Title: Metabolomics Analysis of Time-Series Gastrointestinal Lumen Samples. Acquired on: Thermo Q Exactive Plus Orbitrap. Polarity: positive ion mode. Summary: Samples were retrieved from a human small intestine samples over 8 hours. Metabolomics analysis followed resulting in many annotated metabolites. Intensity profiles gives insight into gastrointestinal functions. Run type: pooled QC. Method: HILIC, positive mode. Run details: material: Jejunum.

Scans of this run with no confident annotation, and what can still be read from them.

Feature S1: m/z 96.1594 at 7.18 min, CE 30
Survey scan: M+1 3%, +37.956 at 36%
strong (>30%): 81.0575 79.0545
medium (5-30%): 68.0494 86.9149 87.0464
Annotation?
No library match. No confident formula.

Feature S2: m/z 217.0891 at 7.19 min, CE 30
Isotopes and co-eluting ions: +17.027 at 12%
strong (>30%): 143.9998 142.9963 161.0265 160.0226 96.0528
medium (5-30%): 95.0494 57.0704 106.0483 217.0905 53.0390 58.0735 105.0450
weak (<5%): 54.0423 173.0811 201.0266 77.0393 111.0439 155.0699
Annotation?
Probably not a sample metabolite as such: magnesium adduct ion, MgC4H16N3O4Na+.

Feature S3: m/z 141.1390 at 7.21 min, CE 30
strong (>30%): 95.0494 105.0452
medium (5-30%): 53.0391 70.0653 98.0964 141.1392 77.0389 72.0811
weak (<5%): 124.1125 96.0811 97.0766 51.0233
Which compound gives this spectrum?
C8H17N2+; most likely C8H16N2 as [M+H]+. No structure assigned. Much of the strong signal is not assigned to this ion. The spectrum may be mixed.

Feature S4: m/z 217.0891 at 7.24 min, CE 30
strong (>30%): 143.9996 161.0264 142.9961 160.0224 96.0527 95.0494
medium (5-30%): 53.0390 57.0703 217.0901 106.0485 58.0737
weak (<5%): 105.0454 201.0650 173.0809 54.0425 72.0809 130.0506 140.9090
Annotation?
Probably not a sample metabolite as such: magnesium adduct ion, MgC4H16N3O4Na+.

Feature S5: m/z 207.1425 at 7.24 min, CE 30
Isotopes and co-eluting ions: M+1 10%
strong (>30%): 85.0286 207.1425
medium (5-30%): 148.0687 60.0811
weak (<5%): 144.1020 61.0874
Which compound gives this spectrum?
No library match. No confident formula. Neutral losses: C3H9N to 148.0687.

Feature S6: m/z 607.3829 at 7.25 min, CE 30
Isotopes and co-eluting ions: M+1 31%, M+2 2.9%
strong (>30%): 213.1239 [C10H17N2O3+] 197.1291 [C10H17N2O2+] 296.1976 [C15H26N3O3+] 395.2663 [C20H35N4O4+] 70.0654 [C4H8N+]
medium (5-30%): 169.1340 [C9H17N2O+] 607.3831 [C30H51N6O7+ (precursor)] 116.0709 [C5H10NO2+] 367.2714 [C19H35N4O3+]
weak (<5%): 492.3194 312.1921 72.0810
What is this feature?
Tentatively CC(C)C(NC(=O)C1CCCN1)C(=O)NC(C(=O)NC(C(=O)N1CCCC1C(=O)N1CCCC1C(=O)O)C(C)C)C(C)C or a related isomer (C30H50N6O7, [M+H]+). Likely class: Polypeptides.
Structure candidates for C30H50N6O7 [M+H]+, most likely first: CC(C)C(NC(=O)C1CCCN1)C(=O)NC(C(=O)NC(C(=O)N1CCCC1C(=O)N1CCCC1C(=O)O)C(C)C)C(C)C: 0.62 | not listed: 0.38

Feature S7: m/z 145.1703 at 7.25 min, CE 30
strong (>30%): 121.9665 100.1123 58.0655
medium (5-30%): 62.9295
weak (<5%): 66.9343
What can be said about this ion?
Best ion formula, uncertain: C8H21N2+. Much of the strong signal is not assigned to this ion. The spectrum may be mixed.

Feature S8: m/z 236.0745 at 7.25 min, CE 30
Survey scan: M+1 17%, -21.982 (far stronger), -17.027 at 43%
strong (>30%): 219.0480 [C12H11O2S+ (loss of NH3)]
medium (5-30%): 141.0005 [C6H5O2S+ (loss of C6H9N)] 169.9621 232.2704 137.1188
What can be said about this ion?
Best ion formula, uncertain: C12H14NO2S+.

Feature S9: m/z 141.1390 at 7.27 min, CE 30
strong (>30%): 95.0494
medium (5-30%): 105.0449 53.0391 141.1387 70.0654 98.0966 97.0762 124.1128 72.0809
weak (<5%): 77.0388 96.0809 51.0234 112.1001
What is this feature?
C8H17N2+; most likely C8H16N2 as [M+H]+. No structure assigned. Much of the strong signal is not assigned to this ion. The spectrum may be mixed.

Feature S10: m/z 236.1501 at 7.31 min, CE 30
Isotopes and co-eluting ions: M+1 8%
strong (>30%): 236.1500 [C10H22NO5+ (precursor)]
medium (5-30%): 219.0479
weak (<5%): 104.1070 [C5H14NO+] 87.0444 [C4H7O2+] 73.0285 [C3H5O2+] 141.0006 59.0350 113.0596 [C6H9O2+] 59.0385 141.0550 [C7H9O3+ (loss of C3H13NO2)] 190.0185 60.0811 [C3H10N+]
Which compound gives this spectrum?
C10H22NO5+; most likely C10H22NO5 as [M]+. No structure assigned.
Structure candidates for C10H22NO5 [M]+, most likely first: C[N+](C)(C)CCOC(=O)CC(O)C(O)CO (in silico): 0.13 | not listed: 0.87

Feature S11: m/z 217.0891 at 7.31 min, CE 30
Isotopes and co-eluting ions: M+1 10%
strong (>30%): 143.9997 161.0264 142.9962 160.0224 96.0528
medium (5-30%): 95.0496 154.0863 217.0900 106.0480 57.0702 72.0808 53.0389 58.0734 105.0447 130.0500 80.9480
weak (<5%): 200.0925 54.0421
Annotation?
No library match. No confident formula. Neutral losses: C4H8 to 161.0264. Fragments with one fitting formula: 154.0863 C8H12NO2+, 95.0496 C6H7O+, 57.0702 C4H9+, 53.0389 C4H5+.

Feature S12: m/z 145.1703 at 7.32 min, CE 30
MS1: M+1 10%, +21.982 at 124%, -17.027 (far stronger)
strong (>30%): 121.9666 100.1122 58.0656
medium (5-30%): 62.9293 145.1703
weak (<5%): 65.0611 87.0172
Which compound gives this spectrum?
C8H21N2+; most likely C8H20N2 as [M+H]+. No structure assigned. Much of the strong signal is not assigned to this ion.

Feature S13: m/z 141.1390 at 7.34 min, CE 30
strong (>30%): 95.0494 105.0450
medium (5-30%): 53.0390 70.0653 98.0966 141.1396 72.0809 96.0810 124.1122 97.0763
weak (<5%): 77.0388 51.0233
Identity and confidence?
C8H17N2+; most likely C8H16N2 as [M+H]+. No structure assigned. Much of the strong signal is not assigned to this ion. The spectrum may be mixed.

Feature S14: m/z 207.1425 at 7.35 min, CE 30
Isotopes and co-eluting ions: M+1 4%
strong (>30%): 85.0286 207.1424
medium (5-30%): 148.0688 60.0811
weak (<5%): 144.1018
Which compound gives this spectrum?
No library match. No confident formula. Neutral losses: C3H9N to 148.0688.

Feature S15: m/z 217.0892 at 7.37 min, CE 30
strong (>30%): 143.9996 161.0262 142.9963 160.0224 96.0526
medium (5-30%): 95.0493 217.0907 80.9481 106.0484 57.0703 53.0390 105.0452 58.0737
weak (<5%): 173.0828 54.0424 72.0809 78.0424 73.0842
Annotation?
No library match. No confident formula. Neutral losses: C4H8 to 161.0262. Fragments with one fitting formula: 95.0493 C6H7O+, 57.0703 C4H9+, 53.0390 C4H5+.

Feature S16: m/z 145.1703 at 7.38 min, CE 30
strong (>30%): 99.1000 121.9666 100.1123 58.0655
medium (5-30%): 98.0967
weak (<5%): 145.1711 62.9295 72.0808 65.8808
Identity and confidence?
Best ion formula, uncertain: C8H21N2+. Much of the strong signal is not assigned to this ion. The spectrum may be mixed.

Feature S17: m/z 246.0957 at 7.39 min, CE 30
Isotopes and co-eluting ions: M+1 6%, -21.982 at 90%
strong (>30%): 246.0955 [C8H17NNaO6+ (precursor)]
weak (<5%): 228.0846 [C8H15NNaO5+ (loss of H2O)] 200.1310
What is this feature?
Ion formula C8H17NNaO6+; adduct and structure open. This scan alone may not settle the call.
Structure candidates for C8H17NO6 [M+Na]+, most likely first: N-(1,3,4,5,6-pentahydroxyhexan-2-yl)acetamide, CC(=O)NC(CO)C(O)C(O)C(O)CO: 0.38 | CCNCC(O)C(O)C(O)C(O)C(=O)O (in silico): 0.05 | not listed: 0.57

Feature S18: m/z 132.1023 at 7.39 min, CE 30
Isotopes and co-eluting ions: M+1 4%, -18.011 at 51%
strong (>30%): 86.0966 [C5H12N+ (loss of CH2O2)]
medium (5-30%): 132.1022 [C6H14NO2+ (precursor)]
weak (<5%): 87.0447 [C4H7O2+ (loss of C2H7N)] 64.0461 114.0919 69.0702 73.9179
Identity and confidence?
Tentatively Isoleucine, CCC(C)C(N)C(=O)O or a related isomer (C6H13NO2, [M+H]+).
Structure candidates for C6H13NO2 [M+H]+, most likely first: Isoleucine, CCC(C)C(N)C(=O)O: 0.53 | Leucine, CC(C)CC(N)C(=O)O: 0.09 | Norleucine, CCCCC(N)C(=O)O: 0.03 | not listed: 0.35

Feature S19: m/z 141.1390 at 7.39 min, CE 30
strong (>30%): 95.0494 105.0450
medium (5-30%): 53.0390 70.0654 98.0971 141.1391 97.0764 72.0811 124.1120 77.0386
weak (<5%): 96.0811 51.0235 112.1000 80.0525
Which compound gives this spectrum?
C8H17N2+; most likely C8H16N2 as [M+H]+. No structure assigned. Much of the strong signal is not assigned to this ion. The spectrum may be mixed.

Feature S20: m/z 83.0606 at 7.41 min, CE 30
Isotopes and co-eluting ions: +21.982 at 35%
strong (>30%): 83.0606 [C4H7N2+ (precursor)]
weak (<5%): 56.0499 [C3H6N+ (loss of HCN)] 55.0547 56.8891
What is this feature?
C4H7N2+; most likely C4H6N2 as [M+H]+. No structure assigned.
Structure candidates for C4H6N2 [M+H]+, most likely first: Fomepizole, Cc1cn[nH]c1: 0.33 | 2-Methylimidazole, Cc1ncc[nH]1: 0.06 | 1-Methylimidazole, Cn1ccnc1: 0.06 | not listed: 0.55

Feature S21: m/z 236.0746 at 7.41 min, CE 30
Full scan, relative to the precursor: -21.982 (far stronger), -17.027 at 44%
strong (>30%): 219.0482 [C12H11O2S+ (loss of NH3)]
medium (5-30%): 141.0007 [C6H5O2S+ (loss of C6H9N)] 140.8534 60.0733 84.0154
What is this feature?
Best ion formula, uncertain: C12H14NO2S+.

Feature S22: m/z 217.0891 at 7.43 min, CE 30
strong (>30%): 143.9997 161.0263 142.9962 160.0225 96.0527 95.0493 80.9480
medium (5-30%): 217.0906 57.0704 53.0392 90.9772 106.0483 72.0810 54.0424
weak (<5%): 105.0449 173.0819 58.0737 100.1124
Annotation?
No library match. No confident formula. Neutral losses: C4H8 to 161.0263. Fragments with one fitting formula: 95.0493 C6H7O+, 57.0704 C4H9+, 53.0392 C4H5+.

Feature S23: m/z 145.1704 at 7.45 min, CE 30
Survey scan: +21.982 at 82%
strong (>30%): 121.9664 100.1124 [C6H14N+ (loss of C2H7N)] 58.0655 [C3H8N+ (loss of C5H13N)]
medium (5-30%): 62.9294 145.1701 [C8H21N2+ (precursor)]
Best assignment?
C8H21N2+; most likely C8H20N2 as [M+H]+. No structure assigned.
Structure candidates for C8H20N2 [M+H]+, most likely first: 1-N,1-N,3-N,3-N-tetramethylbutane-1,3-diamine, CC(CCN(C)C)N(C)C: 0.12 | 1-N,3-N-diethylbutane-1,3-diamine, CCNCCC(C)NCC: 0.03 | not listed: 0.85

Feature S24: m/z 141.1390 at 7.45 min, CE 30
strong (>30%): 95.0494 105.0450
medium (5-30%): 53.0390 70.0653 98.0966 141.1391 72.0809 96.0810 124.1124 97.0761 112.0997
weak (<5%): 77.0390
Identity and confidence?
C8H17N2+; most likely C8H16N2 as [M+H]+. No structure assigned. Much of the strong signal is not assigned to this ion. The spectrum may be mixed.

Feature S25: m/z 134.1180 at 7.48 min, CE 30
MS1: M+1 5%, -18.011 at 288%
strong (>30%): 72.0810 [C4H10N+ (loss of C2H6O2)]
medium (5-30%): 134.1180 [C6H16NO2+ (precursor)] 80.8731 88.0280
What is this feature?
C6H16NO2+; most likely C6H15NO2 as [M+H]+. No structure assigned. This scan alone may not settle the call.
Structure candidates for C6H15NO2 [M+H]+, most likely first: 2-(2-(Dimethylamino)ethoxy)ethanol, CN(C)CCOCCO: 0.11 | 2-(3-amino-2-methylpropoxy)ethanol, CC(CN)COCCO: 0.03 | not listed: 0.86
